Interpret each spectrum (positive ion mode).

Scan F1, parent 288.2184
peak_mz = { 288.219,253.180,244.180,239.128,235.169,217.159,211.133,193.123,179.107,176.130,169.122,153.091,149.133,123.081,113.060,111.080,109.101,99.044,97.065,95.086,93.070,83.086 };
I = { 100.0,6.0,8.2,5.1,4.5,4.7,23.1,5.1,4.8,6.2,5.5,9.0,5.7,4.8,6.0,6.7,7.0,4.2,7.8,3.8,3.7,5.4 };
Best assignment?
By mass alone: 169.122 C10H17O2+, 113.060 C6H9O2+, 111.080 C7H11O+, 109.101 C8H13+, 99.044 C5H7O2+, 97.065 C6H9O+, 95.086 C7H11+, 83.086 C6H11+. RT 476 s.

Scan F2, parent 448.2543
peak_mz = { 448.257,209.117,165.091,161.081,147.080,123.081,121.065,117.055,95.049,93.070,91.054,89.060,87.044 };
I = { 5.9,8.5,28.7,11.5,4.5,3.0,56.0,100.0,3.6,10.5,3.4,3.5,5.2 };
annotation = ["precursor","C12H17O3+ from *CCOCCOCCOc1ccccc1","C10H13O2+ from *CCOCCOc1ccccc1","C7H13O4+ from *CCOCCOCC(=O)OC","C10H11O+","","C8H9O+ from *CCOc1ccccc1","C5H9O3+ from *CCOCC(=O)OC","","C7H9+","","","C4H7O2+"]
Which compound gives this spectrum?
[M+NH4]+ of C21H34O9, probably COC(=O)COCCOCCOCCOCCOCCOCCOc1ccccc1. RT 477 s.
Chance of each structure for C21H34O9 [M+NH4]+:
COC(=O)COCCOCCOCCOCCOCCOCCOc1ccccc1: 0.71
none of these: 0.29

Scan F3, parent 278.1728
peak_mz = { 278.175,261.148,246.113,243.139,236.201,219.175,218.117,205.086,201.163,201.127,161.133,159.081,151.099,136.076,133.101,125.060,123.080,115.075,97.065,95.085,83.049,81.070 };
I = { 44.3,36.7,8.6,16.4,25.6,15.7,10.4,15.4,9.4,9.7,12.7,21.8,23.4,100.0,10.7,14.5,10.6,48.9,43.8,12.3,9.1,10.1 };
annotation = ["precursor","C16H21O3+ loss of NH3","","C16H19O2+ loss of H2O + NH3","","C15H23O+ loss of CHNO2","C13H16NO2+ loss of C3H8O","C12H13O3+ loss of C4H11N","C15H21+ loss of CH3NO3","C14H17O+ loss of C2H7NO2","C12H17+","C11H11O+","C9H13NO+•","C8H10NO+","C10H13+","C7H9O2+","","C6H11O2+","C6H9O+","C7H11+","C5H7O+","C6H9+"]
What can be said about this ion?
Best ion formula, uncertain: C16H24NO3+. RT 482 s.

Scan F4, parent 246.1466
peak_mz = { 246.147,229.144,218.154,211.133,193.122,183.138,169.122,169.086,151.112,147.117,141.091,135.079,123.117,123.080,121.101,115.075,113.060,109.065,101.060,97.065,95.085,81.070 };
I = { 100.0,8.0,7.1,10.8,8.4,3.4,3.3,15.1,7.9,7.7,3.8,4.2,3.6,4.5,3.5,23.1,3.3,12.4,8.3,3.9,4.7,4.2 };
annotation = ["precursor","C13H20NNaO+•","","","C12H17O2+ loss of CH4NNa","C11H19O2+ loss of C2H2NNa","C10H17O2+ loss of C3H4NNa","","C10H15O+ loss of C3H6NNaO","C11H15+ loss of C2H6NNaO2","C8H13O2+","","C9H15+","","C9H13+","C6H11O2+","C6H9O2+","C7H9O+","C5H9O2+","C6H9O+","C7H11+","C6H9+"]
Identity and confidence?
Best ion formula, uncertain: C13H21NNaO2+. RT 482 s.

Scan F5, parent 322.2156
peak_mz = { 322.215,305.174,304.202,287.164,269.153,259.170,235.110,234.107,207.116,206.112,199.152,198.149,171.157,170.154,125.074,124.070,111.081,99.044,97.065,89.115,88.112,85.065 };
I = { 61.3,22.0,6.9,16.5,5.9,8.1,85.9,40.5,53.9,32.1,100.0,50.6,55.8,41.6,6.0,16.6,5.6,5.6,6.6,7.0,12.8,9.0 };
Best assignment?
By mass alone: 170.154 C10H20NO+, 111.081 C7H11O+, 99.044 C5H7O2+, 97.065 C6H9O+, 88.112 C5H14N+, 85.065 C5H9O+. RT 484 s.

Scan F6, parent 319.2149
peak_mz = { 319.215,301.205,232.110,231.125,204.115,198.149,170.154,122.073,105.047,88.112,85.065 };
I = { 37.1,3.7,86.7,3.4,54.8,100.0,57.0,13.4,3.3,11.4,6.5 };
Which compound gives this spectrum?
Ranked ion formulas (unconfirmed): C16H32ClN2O2+, score 0.14. By mass alone: 170.154 C10H20NO+, 88.112 C5H14N+, 85.065 C5H9O+. RT 485 s.

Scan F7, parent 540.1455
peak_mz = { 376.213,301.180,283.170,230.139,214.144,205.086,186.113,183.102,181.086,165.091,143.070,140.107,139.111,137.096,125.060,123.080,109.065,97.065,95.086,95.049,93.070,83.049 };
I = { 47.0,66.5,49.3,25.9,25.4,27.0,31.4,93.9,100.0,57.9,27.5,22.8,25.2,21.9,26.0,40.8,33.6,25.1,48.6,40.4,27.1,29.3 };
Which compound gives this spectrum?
Ranked ion formulas (unconfirmed): C24H31NO9PS+, score 0.51. The first would be C24H30NO9PS as [M+H]+. If C24H31NO9PS+: fragments: 376.213 C21H30NO5+, 301.180 C19H25O3+, 283.170 C19H23O2+, 230.139 C11H20NO4+, 214.144 C11H20NO3+, 205.086 C12H13O3+, 186.113 C9H16NO3+, 183.102 C10H15O3+, 181.086 C10H13O3+, 165.091 C10H13O2+, 143.070 C7H11O3+, 140.107 C8H14NO+, 139.111 C9H15O+, 137.096 C9H13O+, 125.060 C7H9O2+, 109.065 C7H9O+, 97.065 C6H9O+, 95.086 C7H11+, 95.049 C6H7O+, 93.070 C7H9+, 83.049 C5H7O+. RT 485 s.

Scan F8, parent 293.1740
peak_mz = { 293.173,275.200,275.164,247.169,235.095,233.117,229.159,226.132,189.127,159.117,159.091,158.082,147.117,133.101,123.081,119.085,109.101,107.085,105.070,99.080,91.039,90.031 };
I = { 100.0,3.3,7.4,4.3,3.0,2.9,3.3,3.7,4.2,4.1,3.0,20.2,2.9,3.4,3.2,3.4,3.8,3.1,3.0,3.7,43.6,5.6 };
annotation = ["precursor","","C17H23O3+ loss of H2O","C16H23O2+ loss of CH2O2","","C14H17O3+ loss of C3H8O","C16H21O+ loss of CH2O2 + H2O","","C13H17O+","C12H15+","","","C11H15+","C10H13+","","C9H11+","C8H13+","C8H11+","C8H9+","C6H11O+","C3H7O3+",""]
Which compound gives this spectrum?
Composition C17H25O4+; not identified further. This scan alone may not settle the call. RT 486 s.

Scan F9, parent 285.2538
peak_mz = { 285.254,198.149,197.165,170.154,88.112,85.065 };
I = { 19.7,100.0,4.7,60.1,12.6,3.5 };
annotation = ["precursor","C11H20NO2+ loss of C5H13N","C11H21N2O+ loss of C5H12O","C10H20NO+","C5H14N+",""]
What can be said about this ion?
Tentatively N,N'-dipentylhexanediamide, CCCCCNC(=O)CCCCC(=O)NCCCCC (C16H32N2O2, [M+H]+). Likely class: Fatty Acyls. RT 488 s.
Chance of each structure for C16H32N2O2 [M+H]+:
N,N'-dipentylhexanediamide, CCCCCNC(=O)CCCCC(=O)NCCCCC: 0.59
N,N'-bis(3-methylbutyl)hexanediamide, CC(C)CCNC(=O)CCCCC(=O)NCCC(C)C: 0.06
none of these: 0.35

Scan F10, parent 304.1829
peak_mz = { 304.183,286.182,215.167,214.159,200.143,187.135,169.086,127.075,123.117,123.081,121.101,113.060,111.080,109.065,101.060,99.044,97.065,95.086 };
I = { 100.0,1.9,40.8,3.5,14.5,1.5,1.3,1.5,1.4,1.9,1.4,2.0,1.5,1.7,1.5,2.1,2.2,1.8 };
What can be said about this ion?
Ranked ion formulas (unconfirmed): C19H27ClN+, score 0.16. By mass alone: 99.044 C5H7O2+, 97.065 C6H9O+. RT 489 s.

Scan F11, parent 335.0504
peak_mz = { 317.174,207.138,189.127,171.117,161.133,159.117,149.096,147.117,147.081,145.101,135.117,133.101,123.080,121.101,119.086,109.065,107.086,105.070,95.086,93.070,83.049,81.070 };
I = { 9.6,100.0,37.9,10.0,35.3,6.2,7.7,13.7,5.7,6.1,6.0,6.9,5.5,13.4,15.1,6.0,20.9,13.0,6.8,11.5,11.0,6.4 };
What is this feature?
By mass alone: 133.101 C10H13+, 121.101 C9H13+, 119.086 C9H11+, 109.065 C7H9O+, 107.086 C8H11+, 105.070 C8H9+, 95.086 C7H11+, 93.070 C7H9+, 83.049 C5H7O+, 81.070 C6H9+. RT 490 s.

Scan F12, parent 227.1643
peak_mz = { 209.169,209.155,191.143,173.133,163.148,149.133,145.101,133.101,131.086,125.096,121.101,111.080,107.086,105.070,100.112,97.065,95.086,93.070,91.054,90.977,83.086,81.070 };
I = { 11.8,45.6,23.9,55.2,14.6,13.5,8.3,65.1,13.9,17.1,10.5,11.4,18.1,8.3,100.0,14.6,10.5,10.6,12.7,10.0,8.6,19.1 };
annotation = ["","","C13H19O+ loss of 2 H2O","C13H17+ loss of 3 H2O","C12H19+ loss of CH2O2 + H2O","C11H17+ loss of C2H6O3","C11H13+ loss of C2H10O3","C10H13+ loss of C3H10O3","C10H11+ loss of C3H12O3","C8H13O+","C9H13+","C7H11O+","C8H11+","C8H9+","","C6H9O+","C7H11+","C7H9+","C7H7+","","C6H11+","C6H9+"]
What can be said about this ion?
Likely formula C13H22O3 ([M+H]+, ion C13H23O3+). RT 491 s.

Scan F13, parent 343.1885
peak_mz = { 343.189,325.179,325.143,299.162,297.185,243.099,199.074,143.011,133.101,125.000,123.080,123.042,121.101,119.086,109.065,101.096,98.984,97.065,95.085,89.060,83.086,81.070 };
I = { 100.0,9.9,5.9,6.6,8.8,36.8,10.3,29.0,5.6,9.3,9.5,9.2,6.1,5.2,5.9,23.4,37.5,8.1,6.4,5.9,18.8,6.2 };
annotation = ["precursor","","","C12H28O6P+ loss of C2H4O","","C8H20O6P+","C6H16O5P+","C2H8O5P+","C10H13+","C2H6O4P+","","","C9H13+","C9H11+","C7H9O+","C6H13O+","H4O4P+","C6H9O+","C7H11+","C4H9O2+","C6H11+","C6H9+"]
Identity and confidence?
Tentatively bis(2-butoxyethyl) 2-hydroxyethyl phosphate, CCCCOCCOP(=O)(OCCO)OCCOCCCC or a related isomer (C14H31O7P, [M+H]+). This scan alone may not settle the call. RT 492 s.
Chance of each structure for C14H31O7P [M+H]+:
bis(2-butoxyethyl) 2-hydroxyethyl phosphate, CCCCOCCOP(=O)(OCCO)OCCOCCCC: 0.16
none of these: 0.84

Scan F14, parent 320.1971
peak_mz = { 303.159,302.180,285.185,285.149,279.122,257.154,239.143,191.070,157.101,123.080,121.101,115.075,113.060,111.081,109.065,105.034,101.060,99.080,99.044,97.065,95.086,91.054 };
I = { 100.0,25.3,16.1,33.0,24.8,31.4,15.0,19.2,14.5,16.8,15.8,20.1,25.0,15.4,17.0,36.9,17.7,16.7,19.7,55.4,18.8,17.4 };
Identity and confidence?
By mass alone: 157.101 C12H13+, 121.101 C9H13+, 115.075 C6H11O2+, 113.060 C6H9O2+, 111.081 C7H11O+, 109.065 C7H9O+, 101.060 C5H9O2+, 99.080 C6H11O+, 99.044 C5H7O2+, 97.065 C6H9O+, 95.086 C7H11+, 91.054 C7H7+. Often a marker: 91.054 (benzyl or tropylium); isomers are possible. RT 494 s.

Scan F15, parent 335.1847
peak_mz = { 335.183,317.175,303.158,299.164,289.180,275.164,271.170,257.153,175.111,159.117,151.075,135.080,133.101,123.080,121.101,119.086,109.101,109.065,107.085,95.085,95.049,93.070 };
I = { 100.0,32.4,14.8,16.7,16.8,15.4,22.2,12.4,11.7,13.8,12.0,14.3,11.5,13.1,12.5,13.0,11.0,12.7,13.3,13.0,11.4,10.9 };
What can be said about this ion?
Losses from the precursor: H2O to 317.175, 2 H2O to 299.164, CH2O2 to 289.180, C2H4O2 to 275.164. By mass alone: 159.117 C12H15+, 135.080 C9H11O+, 133.101 C10H13+, 121.101 C9H13+, 119.086 C9H11+, 109.101 C8H13+, 109.065 C7H9O+, 107.085 C8H11+, 95.085 C7H11+, 95.049 C6H7O+, 93.070 C7H9+. RT 499 s.

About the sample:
Source given for the study: environmental samples
Acquired on: Q Exactive
Run details: extract: PPL solid-phase extraction, methanol eluate; material: seawater dissolved organic matter extract; setting: dark incubation experiment
Title: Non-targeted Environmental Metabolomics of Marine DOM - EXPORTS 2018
